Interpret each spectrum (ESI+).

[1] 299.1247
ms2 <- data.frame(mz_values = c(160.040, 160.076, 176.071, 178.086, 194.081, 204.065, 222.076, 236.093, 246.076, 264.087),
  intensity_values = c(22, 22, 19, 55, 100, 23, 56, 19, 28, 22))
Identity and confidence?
Assigned ions: 222.076 C11H12NO4+, 194.081 C10H12NO3+, 178.086 C10H12NO2+. Tentative composition C13H19N2O6+. Elutes at 1.7 min.

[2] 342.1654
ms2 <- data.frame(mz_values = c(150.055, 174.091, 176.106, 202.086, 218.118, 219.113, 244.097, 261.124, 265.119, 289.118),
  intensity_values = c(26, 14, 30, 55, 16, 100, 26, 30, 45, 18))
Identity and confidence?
Main product ions: 265.119 C13H17N2O4+, 261.124 C14H17N2O3+, 219.113 C12H15N2O2+, 202.086 C12H12NO2+. Tentative composition C15H24N3O6+. Elutes at 1.5 min.

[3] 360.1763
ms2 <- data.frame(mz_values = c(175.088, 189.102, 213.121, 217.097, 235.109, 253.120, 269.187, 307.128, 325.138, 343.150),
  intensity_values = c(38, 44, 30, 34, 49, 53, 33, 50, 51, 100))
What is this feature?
Peaks explained: 343.150 C15H23N2O7+, 325.138 C15H21N2O6+, 307.128 C15H19N2O5+. Tentative composition C15H26N3O7+. Elutes at 1.5 min.

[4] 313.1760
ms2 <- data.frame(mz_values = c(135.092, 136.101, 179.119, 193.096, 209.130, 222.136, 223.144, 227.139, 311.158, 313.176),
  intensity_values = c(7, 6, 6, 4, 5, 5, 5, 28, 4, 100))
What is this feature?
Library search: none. Formula candidates: C15H25N2O5+ (72% of fragment height). Elutes at 1.5 min.

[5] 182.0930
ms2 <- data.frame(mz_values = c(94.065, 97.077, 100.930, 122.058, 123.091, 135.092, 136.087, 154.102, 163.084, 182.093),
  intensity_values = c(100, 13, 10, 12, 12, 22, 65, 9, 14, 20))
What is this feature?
Assigned ions: 136.087 C7H10N3+, 94.065 C6H8N+. Tentative composition C8H12N3O2+. Elutes at 1.7 min.

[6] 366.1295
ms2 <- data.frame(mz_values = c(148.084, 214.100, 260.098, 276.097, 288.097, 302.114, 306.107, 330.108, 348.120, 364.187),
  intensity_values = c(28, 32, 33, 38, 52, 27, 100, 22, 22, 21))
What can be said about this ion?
Ion C16H20N3O7+, likely [M+H]+ of C16H19N3O7; structure open. A better scan would help confirm this. Elutes at 1.6 min.

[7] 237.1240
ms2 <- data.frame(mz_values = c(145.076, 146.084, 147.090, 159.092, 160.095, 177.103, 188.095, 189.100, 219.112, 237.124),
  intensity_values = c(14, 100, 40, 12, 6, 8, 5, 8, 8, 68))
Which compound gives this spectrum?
Main product ions: 219.112 C12H15N2O2+, 177.103 C10H13N2O+, 159.092 C10H11N2+, 145.076 C9H9N2+. Ion C12H17N2O3+, likely [M+H]+ of C12H16N2O3; structure open. Elutes at 1.6 min.

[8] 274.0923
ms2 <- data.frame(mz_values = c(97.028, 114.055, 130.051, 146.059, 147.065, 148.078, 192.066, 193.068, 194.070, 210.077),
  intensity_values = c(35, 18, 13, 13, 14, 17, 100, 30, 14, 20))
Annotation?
Tentative composition C11H16NO7+. A better scan would help confirm this. Elutes at 1.6 min.

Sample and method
Sample origin: Solanum tuberosum
MS platform: maXis Impact
Study design: Metabolites of potato tubers were profiled by C18 LC-MS/MS in positive mode. Six potato types with white, red or purple flesh were compared after six processing methods (raw, baked, fried, chipped, microwaved, steamed), with three replicates each.
Sample: treatment: Chips; strain: Mountain Rose; method: C18 reversed-phase, positive polarity, maXis Impact; material: potato tuber; flesh color: Red
Dataset: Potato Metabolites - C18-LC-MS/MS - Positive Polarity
